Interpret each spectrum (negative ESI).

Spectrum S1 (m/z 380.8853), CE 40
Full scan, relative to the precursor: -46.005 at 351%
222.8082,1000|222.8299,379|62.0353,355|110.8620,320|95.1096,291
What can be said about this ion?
Reads as inorganic or metal-containing ion. Estimated probability 0.65. RT = 0.9 min

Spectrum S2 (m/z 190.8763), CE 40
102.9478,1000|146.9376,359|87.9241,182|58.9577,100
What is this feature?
Reads as inorganic or metal-containing ion. Estimated probability 0.80. The spectrum may be mixed. RT = 0.9 min

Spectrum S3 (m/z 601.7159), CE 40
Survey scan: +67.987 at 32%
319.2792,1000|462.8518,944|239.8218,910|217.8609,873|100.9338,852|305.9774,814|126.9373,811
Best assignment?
Reads as inorganic or metal-containing ion. Estimated probability 0.65. RT = 0.9 min

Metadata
Organism or sample type: Edwardsiella tarda
MS platform: Agilent 6470A
Preparation in this study: Cells grown in M9 with or without Arg for 5 h, quenched in cold methanol, extracted with methanol, dried, redissolved in 80% methanol; Vanquish UHPLC with C18 column, Orbitrap MS, Compound Discoverer.
This injection: time: 5 h; strain: ATCC 15947; medium: M9 minimal medium; treatment: exogenous L-arginine; material: Bacterial cells
Project: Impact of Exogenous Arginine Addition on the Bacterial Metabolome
